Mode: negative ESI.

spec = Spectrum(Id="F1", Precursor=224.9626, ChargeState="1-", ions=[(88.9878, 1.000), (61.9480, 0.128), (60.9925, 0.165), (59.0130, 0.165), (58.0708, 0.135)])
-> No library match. Tentative formulas, best first: C6H6ClO5S-, score 0.13. Retention 6.5 min. Energy setting: 40.

spec = Spectrum(Id="F2", Precursor=106.0410, ChargeState="1-", ions=[(106.0412, 1.000, "C5H4N3- precursor"), (75.4881, 0.066), (65.0139, 0.161, "C3HN2-")])
-> Ion C5H4N3-, likely [M-H]- of C5H5N3; structure open. This scan alone may not settle the call. Retention 6.5 min. Energy setting: 40.

spec = Spectrum(Id="F3", Precursor=168.0415, ChargeState="1-", ions=[(119.0816, 0.590), (115.8867, 0.631), (98.0249, 0.740, "C4H4NO2-"), (93.0489, 0.591), (83.0251, 0.662, "C3H3N2O-"), (72.9928, 1.000, "C2HO3-"), (70.0297, 0.617, "C3H4NO-"), (50.9458, 0.532)])
-> Tentative composition C6H6N3O3-. The spectrum may be mixed. Retention 6.5 min. Energy setting: 40.

spec = Spectrum(Id="F4", Precursor=326.1247, ChargeState="1-", ions=[(164.0719, 1.000, "C9H10NO2-"), (147.0452, 0.345, "C9H7O2-"), (111.1505, 0.205), (102.9482, 0.281), (53.0478, 0.193)])
-> Tentative composition C15H20NO7-. Retention 6.5 min. Energy setting: 40.
Ranked candidates for C15H21NO7 [M-H]-: 0.14 O=c1cc2c(c(OC3OC(CO)C(O)C(O)C3O)[nH]1)CCCC2; 0.08 OCC(=Cc1ccc(O)cc1)NC1OC(CO)C(O)C(O)C1O; 0.06 O=c1[nH]c(OC2OC(CO)C(O)C(O)C2O)cc2c1CCCC2; 0.05 O=c1cc(OC2OC(CO)C(O)C(O)C2O)[nH]c2c1CCCC2; 0.04 O=c1cc(OC2OC(CO)C(O)C(O)C2O)c2c([nH]1)CCCC2; 0.63 something else

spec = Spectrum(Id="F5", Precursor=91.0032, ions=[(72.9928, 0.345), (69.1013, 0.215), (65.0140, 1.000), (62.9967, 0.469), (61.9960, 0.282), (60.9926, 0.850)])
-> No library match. No formula scored well. Mass differences fit H2O to 72.9928, CH2O to 60.9926. Retention 6.5 min. Energy setting: 40.

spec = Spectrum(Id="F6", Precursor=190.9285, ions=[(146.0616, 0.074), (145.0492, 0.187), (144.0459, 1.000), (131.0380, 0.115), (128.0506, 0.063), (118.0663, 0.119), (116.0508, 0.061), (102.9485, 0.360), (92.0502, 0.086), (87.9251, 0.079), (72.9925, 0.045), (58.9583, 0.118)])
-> Likely inorganic or metal-containing ion. This scan alone may not settle the call. Retention 6.5 min. Energy setting: 40.

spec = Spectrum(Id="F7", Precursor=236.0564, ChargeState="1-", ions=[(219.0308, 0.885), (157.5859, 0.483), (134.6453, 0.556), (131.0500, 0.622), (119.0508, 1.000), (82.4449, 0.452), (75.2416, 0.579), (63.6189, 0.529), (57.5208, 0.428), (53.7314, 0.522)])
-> Ion formula C11H10NO5-; adduct and structure open. Much of the strong signal is not assigned to this ion. Retention 6.5 min. Energy setting: 40.

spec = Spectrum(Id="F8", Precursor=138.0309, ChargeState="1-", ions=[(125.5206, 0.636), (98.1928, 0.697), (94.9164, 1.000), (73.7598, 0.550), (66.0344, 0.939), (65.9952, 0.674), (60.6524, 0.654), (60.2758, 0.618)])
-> Ion formula C5H4N3O2-; adduct and structure open. This scan alone may not settle the call. Much of the strong signal is not assigned to this ion. Retention 6.5 min. Energy setting: 40.

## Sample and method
Species: Canis lupus familiaris
Instrument: Thermo Q Exactive Orbitrap
Preparation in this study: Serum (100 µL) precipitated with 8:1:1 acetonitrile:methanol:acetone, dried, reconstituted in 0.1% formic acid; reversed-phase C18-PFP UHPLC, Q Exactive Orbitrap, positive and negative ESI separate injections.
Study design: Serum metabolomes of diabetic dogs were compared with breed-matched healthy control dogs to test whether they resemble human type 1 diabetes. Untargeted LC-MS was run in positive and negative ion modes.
Material: serum
Run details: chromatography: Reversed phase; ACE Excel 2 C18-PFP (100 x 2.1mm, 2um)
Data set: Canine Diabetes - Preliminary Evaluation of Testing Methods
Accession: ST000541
